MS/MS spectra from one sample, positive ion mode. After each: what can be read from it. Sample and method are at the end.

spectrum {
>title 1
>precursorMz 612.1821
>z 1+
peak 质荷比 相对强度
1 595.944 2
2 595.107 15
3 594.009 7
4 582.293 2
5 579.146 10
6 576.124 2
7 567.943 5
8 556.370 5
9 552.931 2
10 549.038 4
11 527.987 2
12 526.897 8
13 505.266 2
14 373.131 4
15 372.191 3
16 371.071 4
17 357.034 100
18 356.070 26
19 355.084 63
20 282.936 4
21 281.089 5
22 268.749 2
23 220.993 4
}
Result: Formula candidates: C29H30N3O12+, score 0.11. It comes off at 37 s.

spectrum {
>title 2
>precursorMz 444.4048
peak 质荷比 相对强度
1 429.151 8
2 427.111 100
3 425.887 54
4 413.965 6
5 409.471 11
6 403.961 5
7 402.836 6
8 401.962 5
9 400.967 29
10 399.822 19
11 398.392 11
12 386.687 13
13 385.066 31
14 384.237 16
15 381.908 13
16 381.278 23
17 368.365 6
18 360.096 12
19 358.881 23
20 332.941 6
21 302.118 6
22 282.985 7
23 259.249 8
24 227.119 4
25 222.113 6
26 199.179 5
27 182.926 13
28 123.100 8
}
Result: Tentative composition C26H54NO4+. Much of the strong signal is not assigned to this ion. It comes off at 66 s.

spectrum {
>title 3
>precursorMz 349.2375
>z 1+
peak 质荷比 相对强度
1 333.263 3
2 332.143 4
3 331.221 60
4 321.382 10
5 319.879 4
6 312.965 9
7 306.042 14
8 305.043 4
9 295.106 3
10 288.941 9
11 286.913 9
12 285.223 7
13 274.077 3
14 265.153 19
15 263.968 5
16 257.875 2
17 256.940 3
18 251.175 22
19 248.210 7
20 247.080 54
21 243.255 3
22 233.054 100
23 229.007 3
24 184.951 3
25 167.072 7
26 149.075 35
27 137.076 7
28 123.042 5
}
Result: Tentative composition C21H33O4+. Much of the strong signal is not assigned to this ion. It comes off at 109 s.

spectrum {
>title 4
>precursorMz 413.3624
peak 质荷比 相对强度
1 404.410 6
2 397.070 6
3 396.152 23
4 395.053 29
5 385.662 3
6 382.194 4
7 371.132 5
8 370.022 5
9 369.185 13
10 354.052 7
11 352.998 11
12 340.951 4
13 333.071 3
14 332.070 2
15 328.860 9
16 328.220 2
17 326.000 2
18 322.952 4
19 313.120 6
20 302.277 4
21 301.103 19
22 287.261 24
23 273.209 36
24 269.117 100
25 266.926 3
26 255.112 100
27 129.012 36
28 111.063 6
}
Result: Tentative composition C25H49O4+. This scan alone may not settle the call. Much of the strong signal is not assigned to this ion. It comes off at 130 s.

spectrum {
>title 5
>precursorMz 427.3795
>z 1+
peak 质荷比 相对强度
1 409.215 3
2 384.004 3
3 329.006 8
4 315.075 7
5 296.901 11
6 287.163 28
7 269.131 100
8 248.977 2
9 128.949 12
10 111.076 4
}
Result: Tentative composition C26H51O4+. This scan alone may not settle the call. Much of the strong signal is not assigned to this ion. It comes off at 144 s.

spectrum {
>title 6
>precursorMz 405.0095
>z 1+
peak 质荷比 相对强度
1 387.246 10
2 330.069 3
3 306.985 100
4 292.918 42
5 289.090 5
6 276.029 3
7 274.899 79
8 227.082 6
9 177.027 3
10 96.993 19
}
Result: Tentative composition C9H15N2O12P2+. This scan alone may not settle the call. It comes off at 154 s.

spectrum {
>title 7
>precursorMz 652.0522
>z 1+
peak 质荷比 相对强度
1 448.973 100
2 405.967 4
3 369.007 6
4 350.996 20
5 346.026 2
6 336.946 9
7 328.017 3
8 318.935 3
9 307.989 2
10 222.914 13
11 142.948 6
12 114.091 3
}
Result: Reads as inorganic or metal-containing ion. It comes off at 154 s.

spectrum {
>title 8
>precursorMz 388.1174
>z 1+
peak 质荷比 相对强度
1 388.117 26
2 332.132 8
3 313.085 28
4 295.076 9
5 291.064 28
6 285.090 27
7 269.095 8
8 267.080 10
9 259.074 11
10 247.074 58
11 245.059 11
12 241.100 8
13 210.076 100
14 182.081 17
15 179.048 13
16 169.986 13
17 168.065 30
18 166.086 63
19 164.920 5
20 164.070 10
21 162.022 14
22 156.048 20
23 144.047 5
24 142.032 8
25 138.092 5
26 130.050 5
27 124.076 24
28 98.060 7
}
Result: Likely O=C(O)CNC(=O)C(CS)NC(=O)CCC(NCc1ccco1)C(=O)O or a close isomer (C15H21N3O7S, [M+H]+). Class: Carboxylic acids and derivatives. It comes off at 157 s.
Peak assignments: 388.117 C15H22N3O7S+ (precursor); 313.085 C13H17N2O5S+; 295.076 C13H15N2O4S+; 291.064 C10H15N2O6S+; 285.090 C12H17N2O4S+; 269.095 C12H17N2O3S+; 267.080 C12H15N2O3S+; 259.074 C10H15N2O4S+; 247.074 C9H15N2O4S+; 245.059 C9H13N2O4S+; 241.100 C11H17N2O2S+; 210.076 C10H12NO4+; 182.081 C9H12NO3+; 179.048 C5H11N2O3S+; 168.065 C8H10NO3+; 166.086 C9H12NO2+; 164.070 C9H10NO2+; 162.022 C5H8NO3S+; 156.048 C7H10NOS+; 144.047 C6H10NOS+; 142.032 C6H8NOS+; 138.092 C8H12NO+; 130.050 C5H8NO3+; 124.076 C7H10NO+; 98.060 C5H8NO+
Structure candidates for C15H21N3O7S [M+H]+, most likely first: O=C(O)CNC(=O)C(CS)NC(=O)CCC(NCc1ccco1)C(=O)O: 72%; other: 28%

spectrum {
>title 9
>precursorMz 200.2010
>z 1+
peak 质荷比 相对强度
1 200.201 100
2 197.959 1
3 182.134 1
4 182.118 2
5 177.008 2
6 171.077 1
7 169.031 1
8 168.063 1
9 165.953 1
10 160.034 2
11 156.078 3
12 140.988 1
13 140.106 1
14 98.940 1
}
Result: Tentative composition C12H26NO+. It comes off at 192 s.

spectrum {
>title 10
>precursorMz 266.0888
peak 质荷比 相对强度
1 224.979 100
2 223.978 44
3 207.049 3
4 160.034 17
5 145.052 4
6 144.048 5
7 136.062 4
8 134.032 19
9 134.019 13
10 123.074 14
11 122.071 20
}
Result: The ion is C10H12N5O4+. This ion alone may not settle the call. Much of the strong signal is not assigned to this ion. It comes off at 193 s.

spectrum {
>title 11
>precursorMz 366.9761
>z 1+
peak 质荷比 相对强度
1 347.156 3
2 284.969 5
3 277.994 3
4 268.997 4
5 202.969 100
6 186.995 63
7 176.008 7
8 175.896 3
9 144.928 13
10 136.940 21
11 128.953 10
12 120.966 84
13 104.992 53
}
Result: Likely salt cluster ion: C6H12O10PNa4+. It comes off at 198 s.

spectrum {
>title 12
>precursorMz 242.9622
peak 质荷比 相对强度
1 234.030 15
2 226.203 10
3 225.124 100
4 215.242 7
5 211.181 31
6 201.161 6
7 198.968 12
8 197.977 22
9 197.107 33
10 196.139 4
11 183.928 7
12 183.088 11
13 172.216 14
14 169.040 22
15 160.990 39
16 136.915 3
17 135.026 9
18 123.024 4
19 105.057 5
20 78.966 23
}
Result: Reads as inorganic or metal-containing ion. This scan alone may not settle the call. It comes off at 205 s.

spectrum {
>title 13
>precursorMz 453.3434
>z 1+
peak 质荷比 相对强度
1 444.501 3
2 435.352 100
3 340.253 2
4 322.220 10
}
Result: The ion is C24H45N4O4+. This scan alone may not settle the call. Much of the strong signal is not assigned to this ion. It comes off at 222 s.

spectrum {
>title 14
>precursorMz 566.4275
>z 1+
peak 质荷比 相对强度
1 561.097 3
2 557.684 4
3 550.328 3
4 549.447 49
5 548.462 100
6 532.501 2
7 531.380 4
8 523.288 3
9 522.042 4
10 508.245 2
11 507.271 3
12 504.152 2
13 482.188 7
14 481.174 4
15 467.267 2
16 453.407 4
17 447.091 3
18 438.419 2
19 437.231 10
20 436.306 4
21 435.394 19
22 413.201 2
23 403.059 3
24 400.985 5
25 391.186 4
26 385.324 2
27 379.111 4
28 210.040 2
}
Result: Tentative composition C30H56N5O5+. This scan alone may not settle the call. Much of the strong signal is not assigned to this ion. It comes off at 230 s.

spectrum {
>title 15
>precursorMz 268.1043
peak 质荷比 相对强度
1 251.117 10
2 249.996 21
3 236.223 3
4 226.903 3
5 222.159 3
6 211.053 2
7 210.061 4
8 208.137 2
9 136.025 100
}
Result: [M+H]+ of C10H13N5O4, probably Adenosine, Nc1ncnc2c1ncn2C1OC(CO)C(O)C1O. This scan alone may not settle the call. It comes off at 235 s.
Structure candidates for C10H13N5O4 [M+H]+, most likely first: Adenosine, Nc1ncnc2c1ncn2C1OC(CO)C(O)C1O: 72%; other: 28%

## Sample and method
Sample origin: Homo sapiens
MS platform: LTQ Orbitrap Velos
Run details: time: 48 h; treatment: mock infection; extract: MPLEx chloroform/methanol, organic phase (lipids); strain: Calu-3; material: cultured lung cells, lipid extract; method: lipidomics LC-MS/MS, positive mode, C18 column, LTQ Orbitrap Velos
Project: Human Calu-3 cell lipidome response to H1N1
